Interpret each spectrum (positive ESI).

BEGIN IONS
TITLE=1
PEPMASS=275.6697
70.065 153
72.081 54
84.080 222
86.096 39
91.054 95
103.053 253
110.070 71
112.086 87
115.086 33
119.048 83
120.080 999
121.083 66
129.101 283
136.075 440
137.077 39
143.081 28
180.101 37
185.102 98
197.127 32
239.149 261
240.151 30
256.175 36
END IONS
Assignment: By mass alone: 72.081 C4H10N+, 70.065 C4H8N+. No formula scored well. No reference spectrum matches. RT 3.3 min.

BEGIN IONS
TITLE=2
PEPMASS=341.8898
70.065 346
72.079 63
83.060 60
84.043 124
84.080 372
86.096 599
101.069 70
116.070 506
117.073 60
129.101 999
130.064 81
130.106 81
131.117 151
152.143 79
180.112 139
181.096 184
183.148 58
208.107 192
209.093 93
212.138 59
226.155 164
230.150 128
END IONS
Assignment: By mass alone: 116.070 C5H10NO2+, 86.096 C5H12N+, 84.080 C5H10N+, 83.060 C4H7N2+, 70.065 C4H8N+. No formula scored well. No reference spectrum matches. RT 3.2 min.

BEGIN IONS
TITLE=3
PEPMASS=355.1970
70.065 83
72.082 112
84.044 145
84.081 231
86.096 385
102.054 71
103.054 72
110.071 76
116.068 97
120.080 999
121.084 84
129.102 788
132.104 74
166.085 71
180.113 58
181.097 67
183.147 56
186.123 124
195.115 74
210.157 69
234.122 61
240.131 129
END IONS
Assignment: By mass alone: 110.071 C5H8N3+, 103.054 C8H7+, 86.096 C5H12N+, 84.081 C5H10N+, 84.044 C4H6NO+, 70.065 C4H8N+. No formula scored well. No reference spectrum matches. RT 3.2 min.

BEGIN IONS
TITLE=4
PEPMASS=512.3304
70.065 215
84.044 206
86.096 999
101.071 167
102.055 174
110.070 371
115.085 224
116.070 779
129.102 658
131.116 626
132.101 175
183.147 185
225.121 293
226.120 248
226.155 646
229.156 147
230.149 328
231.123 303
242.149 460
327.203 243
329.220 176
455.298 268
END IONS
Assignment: By mass alone: 116.070 C5H10NO2+, 102.055 C4H8NO2+, 101.071 C4H9N2O+, 86.096 C5H12N+, 84.044 C4H6NO+, 70.065 C4H8N+. No formula scored well. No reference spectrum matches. RT 3.2 min.

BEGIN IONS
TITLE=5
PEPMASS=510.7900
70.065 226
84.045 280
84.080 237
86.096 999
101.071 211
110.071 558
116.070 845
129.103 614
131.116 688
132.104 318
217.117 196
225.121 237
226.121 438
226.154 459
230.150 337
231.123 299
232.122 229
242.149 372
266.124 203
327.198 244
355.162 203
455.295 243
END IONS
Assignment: By mass alone: 116.070 C5H10NO2+, 110.071 C5H8N3+, 101.071 C4H9N2O+, 86.096 C5H12N+, 84.080 C5H10N+, 84.045 C4H6NO+, 70.065 C4H8N+. No formula scored well. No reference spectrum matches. RT 3.2 min.

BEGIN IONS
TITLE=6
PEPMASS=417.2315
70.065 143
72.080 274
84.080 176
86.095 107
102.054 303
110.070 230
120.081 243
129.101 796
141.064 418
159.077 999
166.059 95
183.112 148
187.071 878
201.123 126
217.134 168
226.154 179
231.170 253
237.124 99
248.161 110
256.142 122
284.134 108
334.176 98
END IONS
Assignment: By mass alone: 159.077 C6H11N2O3+, 102.054 C4H8NO2+, 72.080 C4H10N+, 70.065 C4H8N+. No formula scored well. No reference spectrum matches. RT 3.2 min.

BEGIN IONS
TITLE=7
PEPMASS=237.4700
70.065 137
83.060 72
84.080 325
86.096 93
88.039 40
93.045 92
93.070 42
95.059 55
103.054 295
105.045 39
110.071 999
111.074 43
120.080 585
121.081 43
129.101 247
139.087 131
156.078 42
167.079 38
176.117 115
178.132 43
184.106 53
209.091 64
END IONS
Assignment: No formula scored well. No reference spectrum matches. RT 3.3 min.

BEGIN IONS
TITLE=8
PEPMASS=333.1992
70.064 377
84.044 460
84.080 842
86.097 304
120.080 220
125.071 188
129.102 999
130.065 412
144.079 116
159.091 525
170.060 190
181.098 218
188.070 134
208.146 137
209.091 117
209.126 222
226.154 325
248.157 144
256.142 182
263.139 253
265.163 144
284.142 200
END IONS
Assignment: By mass alone: 130.065 C9H8N+, 125.071 C6H9N2O+, 86.097 C5H12N+, 84.080 C5H10N+, 84.044 C4H6NO+. No formula scored well. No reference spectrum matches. RT 3.2 min.

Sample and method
Source given for the study: food metagenome
Acquired on: maXis
Preparation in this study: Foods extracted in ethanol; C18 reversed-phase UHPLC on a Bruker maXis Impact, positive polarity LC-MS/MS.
Run details: material: food; dose: 10x dilution; extract: ethanol; method: C18 RP-UHPLC, positive mode, maXis Impact
Data set: FOOD Project - Plate 1
